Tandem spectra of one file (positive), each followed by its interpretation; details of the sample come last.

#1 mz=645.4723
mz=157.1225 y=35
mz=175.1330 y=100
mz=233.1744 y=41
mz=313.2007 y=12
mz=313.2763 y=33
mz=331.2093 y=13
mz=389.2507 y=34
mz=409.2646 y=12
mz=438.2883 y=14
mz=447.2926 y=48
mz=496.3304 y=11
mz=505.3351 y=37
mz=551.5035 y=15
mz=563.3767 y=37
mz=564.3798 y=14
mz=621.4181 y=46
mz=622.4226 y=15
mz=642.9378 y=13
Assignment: No confident match or formula. RT = 63.4 min

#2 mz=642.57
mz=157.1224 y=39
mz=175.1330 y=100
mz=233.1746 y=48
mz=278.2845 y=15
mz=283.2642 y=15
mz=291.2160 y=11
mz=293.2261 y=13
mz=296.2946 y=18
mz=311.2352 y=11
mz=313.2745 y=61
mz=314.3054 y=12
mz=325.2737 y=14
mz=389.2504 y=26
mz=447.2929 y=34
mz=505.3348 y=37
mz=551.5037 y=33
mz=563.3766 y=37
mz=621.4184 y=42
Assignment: Unassigned. RT = 63.4 min

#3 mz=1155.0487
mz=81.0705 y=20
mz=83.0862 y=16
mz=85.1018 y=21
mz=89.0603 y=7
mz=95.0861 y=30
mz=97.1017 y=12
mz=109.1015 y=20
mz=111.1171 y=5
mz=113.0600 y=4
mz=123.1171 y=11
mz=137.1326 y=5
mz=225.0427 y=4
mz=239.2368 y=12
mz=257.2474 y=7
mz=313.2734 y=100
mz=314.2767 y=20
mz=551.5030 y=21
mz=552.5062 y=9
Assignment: Low-mass fragments fit 137.1326 C10H17+, 123.1171 C9H15+, 109.1015 C8H13+, 97.1017 C7H13+, 95.0861 C7H11+, 89.0603 C4H9O2+, 85.1018 C6H13+, 83.0862 C6H11+, 81.0705 C6H9+. RT = 63.4 min

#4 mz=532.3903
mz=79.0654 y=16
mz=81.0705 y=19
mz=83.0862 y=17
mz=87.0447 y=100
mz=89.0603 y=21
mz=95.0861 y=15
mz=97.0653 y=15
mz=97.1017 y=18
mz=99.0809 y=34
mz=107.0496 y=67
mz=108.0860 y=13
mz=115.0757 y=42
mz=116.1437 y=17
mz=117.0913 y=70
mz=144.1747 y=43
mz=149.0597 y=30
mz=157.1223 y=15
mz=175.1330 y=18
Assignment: Low-mass fragments fit 144.1747 C9H22N+, 117.0913 C6H13O2+, 116.1437 C7H18N+, 115.0757 C6H11O2+, 107.0496 C7H7O+, 99.0809 C6H11O+, 97.1017 C7H13+, 97.0653 C6H9O+, 95.0861 C7H11+, 89.0603 C4H9O2+, 87.0447 C4H7O2+, 83.0862 C6H11+, 81.0705 C6H9+. RT = 63.4 min

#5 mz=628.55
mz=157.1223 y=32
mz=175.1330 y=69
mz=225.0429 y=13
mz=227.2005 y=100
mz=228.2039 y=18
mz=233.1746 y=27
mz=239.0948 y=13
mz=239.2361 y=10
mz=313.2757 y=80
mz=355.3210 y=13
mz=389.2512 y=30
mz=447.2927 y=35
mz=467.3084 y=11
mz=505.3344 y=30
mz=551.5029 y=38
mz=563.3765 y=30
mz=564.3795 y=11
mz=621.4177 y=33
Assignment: No confident match or formula. RT = 63.4 min

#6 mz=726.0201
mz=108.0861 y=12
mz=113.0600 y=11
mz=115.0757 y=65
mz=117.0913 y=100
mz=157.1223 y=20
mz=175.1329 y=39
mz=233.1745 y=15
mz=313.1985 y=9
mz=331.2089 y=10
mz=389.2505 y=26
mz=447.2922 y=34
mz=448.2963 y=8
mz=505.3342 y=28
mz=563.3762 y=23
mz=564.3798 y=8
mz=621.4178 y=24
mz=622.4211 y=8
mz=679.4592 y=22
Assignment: Low-mass fragments fit 117.0913 C6H13O2+, 115.0757 C6H11O2+, 113.0600 C6H9O2+. RT = 63.4 min

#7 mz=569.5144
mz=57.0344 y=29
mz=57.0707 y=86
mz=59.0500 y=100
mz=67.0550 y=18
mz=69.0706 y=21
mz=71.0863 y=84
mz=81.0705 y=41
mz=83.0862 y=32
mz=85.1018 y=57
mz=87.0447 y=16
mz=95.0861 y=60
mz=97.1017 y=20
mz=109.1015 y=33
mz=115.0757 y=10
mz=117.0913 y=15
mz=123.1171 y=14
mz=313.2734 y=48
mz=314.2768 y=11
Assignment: Low-mass fragments fit 123.1171 C9H15+, 117.0913 C6H13O2+, 115.0757 C6H11O2+, 109.1015 C8H13+, 97.1017 C7H13+, 95.0861 C7H11+, 87.0447 C4H7O2+, 85.1018 C6H13+, 83.0862 C6H11+, 81.0705 C6H9+, 71.0863 C5H11+, 69.0706 C5H9+, 67.0550 C5H7+, 59.0500 C3H7O+, 57.0707 C4H9+, 57.0344 C3H5O+. RT = 63.5 min

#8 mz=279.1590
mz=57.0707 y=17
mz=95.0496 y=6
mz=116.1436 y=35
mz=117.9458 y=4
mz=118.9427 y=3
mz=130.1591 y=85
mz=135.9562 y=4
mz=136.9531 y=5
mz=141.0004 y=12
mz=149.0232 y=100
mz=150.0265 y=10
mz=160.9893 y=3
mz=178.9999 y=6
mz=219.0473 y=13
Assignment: Low-mass fragments fit 130.1591 C8H20N+, 116.1436 C7H18N+, 95.0496 C6H7O+, 57.0707 C4H9+. RT = 63.5 min

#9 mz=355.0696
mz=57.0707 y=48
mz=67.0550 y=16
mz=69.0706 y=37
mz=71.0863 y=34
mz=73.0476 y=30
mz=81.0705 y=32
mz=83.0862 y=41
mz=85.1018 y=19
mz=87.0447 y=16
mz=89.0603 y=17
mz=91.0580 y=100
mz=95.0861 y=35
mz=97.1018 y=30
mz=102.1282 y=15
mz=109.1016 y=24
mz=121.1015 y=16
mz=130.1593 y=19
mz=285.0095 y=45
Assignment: Low-mass fragments fit 130.1593 C8H20N+, 121.1015 C9H13+, 109.1016 C8H13+, 102.1282 C6H16N+, 97.1018 C7H13+, 95.0861 C7H11+, 89.0603 C4H9O2+, 87.0447 C4H7O2+, 85.1018 C6H13+, 83.0862 C6H11+, 81.0705 C6H9+, 71.0863 C5H11+, 69.0706 C5H9+, 67.0550 C5H7+, 57.0707 C4H9+. RT = 63.5 min

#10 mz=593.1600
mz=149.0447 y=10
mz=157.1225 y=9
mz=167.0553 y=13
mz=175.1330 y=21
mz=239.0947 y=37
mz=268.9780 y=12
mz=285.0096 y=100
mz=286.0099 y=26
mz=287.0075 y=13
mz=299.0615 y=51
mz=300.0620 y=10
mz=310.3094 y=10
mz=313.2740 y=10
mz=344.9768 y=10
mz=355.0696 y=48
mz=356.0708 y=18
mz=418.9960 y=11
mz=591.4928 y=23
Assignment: Reads as siloxane background ion. Confidence 0.95. RT = 63.5 min

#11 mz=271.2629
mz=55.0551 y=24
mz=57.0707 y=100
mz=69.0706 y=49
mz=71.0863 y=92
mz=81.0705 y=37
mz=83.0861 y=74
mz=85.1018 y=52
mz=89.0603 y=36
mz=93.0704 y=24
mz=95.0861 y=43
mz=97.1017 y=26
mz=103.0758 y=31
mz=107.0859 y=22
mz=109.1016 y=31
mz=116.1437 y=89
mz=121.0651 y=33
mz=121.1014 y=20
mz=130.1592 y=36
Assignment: Low-mass fragments fit 103.0758 C5H11O2+, 97.1017 C7H13+, 89.0603 C4H9O2+, 85.1018 C6H13+, 83.0861 C6H11+, 71.0863 C5H11+, 69.0706 C5H9+, 57.0707 C4H9+, 55.0551 C4H7+. RT = 63.5 min

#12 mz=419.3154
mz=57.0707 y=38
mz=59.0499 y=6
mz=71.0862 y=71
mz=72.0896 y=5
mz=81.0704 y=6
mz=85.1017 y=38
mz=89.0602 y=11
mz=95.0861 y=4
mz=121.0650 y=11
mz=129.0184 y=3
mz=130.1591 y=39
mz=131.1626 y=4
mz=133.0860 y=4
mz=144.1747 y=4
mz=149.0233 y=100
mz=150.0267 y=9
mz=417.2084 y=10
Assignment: Low-mass fragments fit 130.1591 C8H20N+, 89.0602 C4H9O2+, 85.1017 C6H13+, 81.0704 C6H9+, 71.0862 C5H11+, 59.0499 C3H7O+, 57.0707 C4H9+. RT = 63.6 min

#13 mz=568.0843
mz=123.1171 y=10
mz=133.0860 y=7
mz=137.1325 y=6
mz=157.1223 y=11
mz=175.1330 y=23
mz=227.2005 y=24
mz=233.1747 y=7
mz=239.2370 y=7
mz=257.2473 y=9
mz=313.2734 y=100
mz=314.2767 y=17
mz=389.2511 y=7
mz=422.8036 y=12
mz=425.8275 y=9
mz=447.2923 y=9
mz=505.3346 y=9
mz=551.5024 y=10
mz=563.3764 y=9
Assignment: Low-mass fragments fit 137.1325 C10H17+, 123.1171 C9H15+. RT = 63.6 min

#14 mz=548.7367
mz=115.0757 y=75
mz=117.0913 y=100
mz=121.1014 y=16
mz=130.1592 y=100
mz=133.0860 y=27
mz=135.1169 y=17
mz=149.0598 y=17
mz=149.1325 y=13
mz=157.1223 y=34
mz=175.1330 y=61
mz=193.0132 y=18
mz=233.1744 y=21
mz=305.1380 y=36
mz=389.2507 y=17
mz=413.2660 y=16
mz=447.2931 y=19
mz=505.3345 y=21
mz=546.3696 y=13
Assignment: Low-mass fragments fit 149.1325 C11H17+, 135.1169 C10H15+, 130.1592 C8H20N+, 121.1014 C9H13+, 117.0913 C6H13O2+, 115.0757 C6H11O2+. RT = 63.6 min

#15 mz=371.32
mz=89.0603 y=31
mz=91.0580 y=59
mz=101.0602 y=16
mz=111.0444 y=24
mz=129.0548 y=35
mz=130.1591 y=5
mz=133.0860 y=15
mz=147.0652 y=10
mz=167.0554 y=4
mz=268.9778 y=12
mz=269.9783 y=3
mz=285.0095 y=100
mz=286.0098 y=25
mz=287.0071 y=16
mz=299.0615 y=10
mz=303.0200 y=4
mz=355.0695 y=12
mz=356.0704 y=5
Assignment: Reads as siloxane background ion. Confidence 0.95. RT = 63.6 min

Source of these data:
Source: Theonella swinhoei
Acquired on: Q Exactive
Preparation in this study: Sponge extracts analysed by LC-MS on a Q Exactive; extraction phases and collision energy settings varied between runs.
Data set: Theonella swinhoei (white chemotype)
Repository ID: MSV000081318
